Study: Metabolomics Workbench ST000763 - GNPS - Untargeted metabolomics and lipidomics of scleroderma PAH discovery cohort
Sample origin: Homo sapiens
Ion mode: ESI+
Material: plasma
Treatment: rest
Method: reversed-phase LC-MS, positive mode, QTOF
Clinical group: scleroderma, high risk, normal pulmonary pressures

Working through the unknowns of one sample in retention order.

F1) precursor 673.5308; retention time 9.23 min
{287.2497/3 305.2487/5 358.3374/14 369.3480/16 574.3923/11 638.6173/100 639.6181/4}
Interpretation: Reads as inorganic or metal-containing ion. Confidence 0.80.

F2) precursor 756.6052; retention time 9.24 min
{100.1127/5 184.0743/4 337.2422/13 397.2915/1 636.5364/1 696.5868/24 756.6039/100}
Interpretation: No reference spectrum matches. Tentative formulas, best first: C47H83NO4P+, score 0.10. Neutral losses: C2H4O2 to 696.5868. By mass alone: 100.1127 C6H14N+.

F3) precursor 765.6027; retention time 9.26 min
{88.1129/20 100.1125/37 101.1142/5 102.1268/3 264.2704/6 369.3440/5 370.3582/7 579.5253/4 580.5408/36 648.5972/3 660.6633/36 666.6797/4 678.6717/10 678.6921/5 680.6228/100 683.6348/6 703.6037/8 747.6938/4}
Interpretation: Ion formula probably C47H82NaO6+. Another ion of the same compound would help confirm this.

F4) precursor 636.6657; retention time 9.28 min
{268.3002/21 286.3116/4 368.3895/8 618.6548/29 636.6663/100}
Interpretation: [M+H]+ of C42H85NO2; a weak lead is N-[(2S,3R)-3-hydroxyoctadecan-2-yl]tetracosanamide, CCCCCCCCCCCCCCCCCCCCCCCC(=O)NC(C)C(O)CCCCCCCCCCCCCCC or something close to it. Confidence 0.53.
Fragment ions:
  636.6663 C42H86NO2+ precursor
  618.6548 C42H84NO+ (loss of H2O)
  368.3895 C24H50NO+
  286.3116 C18H40NO+
  268.3002 C18H38N+
Ranked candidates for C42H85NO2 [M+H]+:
  N-[(2S,3R)-3-hydroxyoctadecan-2-yl]tetracosanamide, CCCCCCCCCCCCCCCCCCCCCCCC(=O)NC(C)C(O)CCCCCCCCCCCCCCC 53%
  N-(1-hydroxyoctadecan-2-yl)tetracosanamide, CCCCCCCCCCCCCCCCCCCCCCCC(=O)NC(CO)CCCCCCCCCCCCCCCC 5%
  other 42%

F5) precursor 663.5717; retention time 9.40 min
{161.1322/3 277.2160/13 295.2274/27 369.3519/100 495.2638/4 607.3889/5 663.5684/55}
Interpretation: Likely formula C45H74O3 ([M+H]+, ion C45H75O3+). Likely class: Steroids and steroid derivatives. Confidence 1.00.
Fragment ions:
  663.5684 C45H75O3+ precursor
  369.3519 C27H45+
  295.2274 C18H31O3+
  277.2160 C18H29O2+
Ranked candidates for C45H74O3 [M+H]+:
  CCCCCc1oc(CCCCCCC(=O)OC2CCC3(C)C(=CCC4C3CCC3(C)C(C(C)CCCC(C)C)CCC43)C2)c(C)c1C 14%
  other 86%

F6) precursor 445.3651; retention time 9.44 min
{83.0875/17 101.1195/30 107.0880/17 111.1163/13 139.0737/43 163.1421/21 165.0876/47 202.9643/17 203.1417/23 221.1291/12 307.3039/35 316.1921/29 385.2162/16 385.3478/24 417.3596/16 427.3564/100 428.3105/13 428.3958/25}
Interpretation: Ion formula probably C29H49O3+. This scan alone may not settle the call.

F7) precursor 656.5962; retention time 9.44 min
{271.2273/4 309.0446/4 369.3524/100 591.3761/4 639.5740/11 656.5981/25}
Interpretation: Likely formula C43H74O3 ([M+NH4]+, ion C43H78NO3+). Likely class: Steroids and steroid derivatives. Confidence 0.76.
Fragment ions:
  656.5981 C43H78NO3+ precursor
  639.5740 C43H75O3+ (loss of NH3)
  369.3524 C27H45+
  271.2273 C16H31O3+

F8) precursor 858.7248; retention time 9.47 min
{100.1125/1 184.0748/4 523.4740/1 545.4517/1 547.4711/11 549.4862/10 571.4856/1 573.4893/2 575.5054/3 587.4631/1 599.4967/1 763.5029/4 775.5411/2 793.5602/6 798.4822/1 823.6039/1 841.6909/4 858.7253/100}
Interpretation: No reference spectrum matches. Formula: undetermined. By mass alone: 100.1125 C6H14N+.

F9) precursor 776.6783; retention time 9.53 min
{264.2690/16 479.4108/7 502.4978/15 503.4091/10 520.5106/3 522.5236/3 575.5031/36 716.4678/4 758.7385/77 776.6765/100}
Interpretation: The ion is C48H90NO6+. Confidence 0.94.
Fragment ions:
  776.6765 C48H90NO6+ precursor
  575.5031 C37H67O4+
  520.5106 C34H66NO2+
  503.4091 C32H55O4+
  502.4978 C34H64NO+
  479.4108 C30H55O4+
  264.2690 C18H34N+

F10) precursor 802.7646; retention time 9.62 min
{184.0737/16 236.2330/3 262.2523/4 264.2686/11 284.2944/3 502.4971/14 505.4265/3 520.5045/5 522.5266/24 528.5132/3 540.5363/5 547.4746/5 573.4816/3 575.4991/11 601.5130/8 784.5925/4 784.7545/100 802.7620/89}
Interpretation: [M+H]+ of C52H99NO4; a weak lead is CCCCCCCCC=CCCCCCCCC(=O)OCC(NC(=O)CCCCCCCCCCCCCCC)C(O)C=CCCCCCCCCCCCCC or something close to it. Confidence 0.50.
Fragment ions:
  802.7620 C52H100NO4+ precursor
  784.7545 C52H98NO3+ (loss of H2O)
  547.4746 C35H63O4+
  540.5363 C34H70NO3+
  522.5266 C34H68NO2+
  502.4971 C34H64NO+
  264.2686 C18H34N+
  262.2523 C18H32N+
  184.0737 C9H12O4+•
Ranked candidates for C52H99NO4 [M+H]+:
  CCCCCCCCC=CCCCCCCCC(=O)OCC(NC(=O)CCCCCCCCCCCCCCC)C(O)C=CCCCCCCCCCCCCC 50%
  CCCCCCCCC=CCCCCCCCC(=O)NC(COC(=O)CCCCCCCCCCCCCCC)C(O)C=CCCCCCCCCCCCCC 16%
  other 34%

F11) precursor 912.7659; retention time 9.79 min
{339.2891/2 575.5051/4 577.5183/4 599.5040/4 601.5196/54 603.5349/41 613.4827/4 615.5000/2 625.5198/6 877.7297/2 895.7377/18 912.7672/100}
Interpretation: Ion formula probably C57H102NO7+.
Fragment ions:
  912.7672 C57H102NO7+ precursor
  895.7377 C57H99O7+ (loss of NH3)
  625.5198 C41H69O4+
  613.4827 C39H65O5+
  603.5349 C39H71O4+
  601.5196 C39H69O4+
  599.5040 C39H67O4+
  577.5183 C37H69O4+
  575.5051 C37H67O4+

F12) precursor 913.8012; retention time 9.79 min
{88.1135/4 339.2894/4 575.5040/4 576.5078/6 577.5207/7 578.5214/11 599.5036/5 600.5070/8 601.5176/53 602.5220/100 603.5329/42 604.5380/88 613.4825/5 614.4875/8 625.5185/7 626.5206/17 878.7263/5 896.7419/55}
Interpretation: Ion formula probably C58H106NO6+. The selected precursor is its M+1 isotope peak.

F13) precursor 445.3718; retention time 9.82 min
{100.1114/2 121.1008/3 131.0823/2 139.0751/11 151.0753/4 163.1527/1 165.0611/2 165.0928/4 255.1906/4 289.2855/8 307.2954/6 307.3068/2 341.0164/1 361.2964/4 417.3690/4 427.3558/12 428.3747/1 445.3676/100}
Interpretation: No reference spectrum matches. Formula: undetermined. By mass alone: 121.1008 C9H13+, 100.1114 C6H14N+.

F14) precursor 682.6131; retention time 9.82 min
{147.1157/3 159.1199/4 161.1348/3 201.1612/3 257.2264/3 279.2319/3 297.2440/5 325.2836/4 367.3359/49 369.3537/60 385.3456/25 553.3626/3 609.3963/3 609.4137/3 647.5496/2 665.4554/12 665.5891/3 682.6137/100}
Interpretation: Probably CE 18:2;O, C45H76O3, as [M+NH4]+. Confidence 0.87.
Fragment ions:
  682.6137 C45H80NO3+ precursor
  665.5891 C45H77O3+ (loss of NH3)
  385.3456 C27H45O+
  369.3537 C27H45+
  367.3359 C27H43+
  297.2440 C18H33O3+
  279.2319 C18H31O2+
  257.2264 C19H29+

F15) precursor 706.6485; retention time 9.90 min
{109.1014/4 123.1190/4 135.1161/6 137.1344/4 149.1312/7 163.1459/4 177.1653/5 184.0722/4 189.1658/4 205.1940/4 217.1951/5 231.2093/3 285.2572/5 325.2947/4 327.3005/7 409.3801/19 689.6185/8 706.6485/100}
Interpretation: Ion formula probably C48H84NO2+. This scan alone may not settle the call.

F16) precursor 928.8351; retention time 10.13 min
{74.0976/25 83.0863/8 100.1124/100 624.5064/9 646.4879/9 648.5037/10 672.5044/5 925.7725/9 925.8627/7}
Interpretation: Ion formula probably C59H110NO6+. Confidence 0.57.
Fragment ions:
  83.0863 C6H11+

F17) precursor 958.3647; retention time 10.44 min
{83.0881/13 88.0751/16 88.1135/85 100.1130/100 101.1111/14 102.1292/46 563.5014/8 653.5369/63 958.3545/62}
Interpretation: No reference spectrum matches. Formula: undetermined. By mass alone: 100.1130 C6H14N+, 88.0751 C4H10NO+.

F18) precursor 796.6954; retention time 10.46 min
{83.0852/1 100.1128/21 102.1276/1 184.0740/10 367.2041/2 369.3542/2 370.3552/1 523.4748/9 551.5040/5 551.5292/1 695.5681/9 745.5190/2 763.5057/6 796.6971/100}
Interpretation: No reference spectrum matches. Formula: undetermined. By mass alone: 100.1128 C6H14N+, 83.0852 C6H11+.

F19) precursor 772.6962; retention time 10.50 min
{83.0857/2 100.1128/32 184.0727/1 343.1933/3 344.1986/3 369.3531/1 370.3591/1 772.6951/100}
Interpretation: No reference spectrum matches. Formula: undetermined. By mass alone: 100.1128 C6H14N+, 83.0857 C6H11+.

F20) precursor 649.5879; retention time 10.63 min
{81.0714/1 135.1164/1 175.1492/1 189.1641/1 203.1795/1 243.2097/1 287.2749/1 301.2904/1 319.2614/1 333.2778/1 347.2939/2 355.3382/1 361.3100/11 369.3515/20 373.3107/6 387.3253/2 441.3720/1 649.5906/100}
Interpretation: A weak lead: CE 18:2, C45H76O2, [M+H]+. Confidence 0.57.
Fragment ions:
  649.5906 C45H77O2+ precursor
  441.3720 C30H49O2+
  387.3253 C26H43O2+
  373.3107 C25H41O2+
  369.3515 C27H45+
  361.3100 C24H41O2+
  347.2939 C23H39O2+
  301.2904 C22H37+
  243.2097 C18H27+
  189.1641 C14H21+
  175.1492 C13H19+

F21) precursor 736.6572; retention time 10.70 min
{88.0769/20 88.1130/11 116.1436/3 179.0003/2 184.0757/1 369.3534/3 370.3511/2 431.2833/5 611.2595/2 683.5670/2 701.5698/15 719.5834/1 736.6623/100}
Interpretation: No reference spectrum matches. Formula: undetermined. By mass alone: 116.1436 C7H18N+, 88.1130 C5H14N+.

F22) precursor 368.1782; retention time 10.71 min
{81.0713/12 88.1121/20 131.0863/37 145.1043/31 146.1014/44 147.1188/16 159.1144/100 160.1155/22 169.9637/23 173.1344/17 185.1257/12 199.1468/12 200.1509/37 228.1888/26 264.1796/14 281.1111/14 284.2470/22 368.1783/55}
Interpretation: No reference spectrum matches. Formula: undetermined. By mass alone: 131.0863 C10H11+, 88.1121 C5H14N+.

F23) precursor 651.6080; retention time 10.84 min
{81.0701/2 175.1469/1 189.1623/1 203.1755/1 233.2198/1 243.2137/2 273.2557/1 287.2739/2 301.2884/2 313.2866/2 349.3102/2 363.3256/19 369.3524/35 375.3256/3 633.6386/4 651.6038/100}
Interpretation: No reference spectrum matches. Tentative formulas, best first: C45H79O2+, score 0.79. The first would be C45H78O2 as [M+H]+. If C45H79O2+: fragments: 375.3256 C25H43O2+, 369.3524 C27H45+, 363.3256 C24H43O2+, 349.3102 C23H41O2+, 301.2884 C22H37+, 287.2739 C21H35+, 81.0701 C6H9+.

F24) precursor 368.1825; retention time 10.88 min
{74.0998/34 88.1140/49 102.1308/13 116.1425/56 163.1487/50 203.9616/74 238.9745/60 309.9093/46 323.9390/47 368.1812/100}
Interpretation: Ion formula probably C20H27NNaO4+. This scan alone may not settle the call.

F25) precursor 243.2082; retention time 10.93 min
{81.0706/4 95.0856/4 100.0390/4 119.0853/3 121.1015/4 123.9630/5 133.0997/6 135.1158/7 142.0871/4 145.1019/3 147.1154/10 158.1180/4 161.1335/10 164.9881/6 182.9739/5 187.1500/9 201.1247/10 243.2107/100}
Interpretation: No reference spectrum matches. Formula: undetermined. By mass alone: 158.1180 C8H16NO2+, 142.0871 C7H12NO2+, 121.1015 C9H13+, 100.0390 C4H6NO2+, 95.0856 C7H11+, 81.0706 C6H9+.
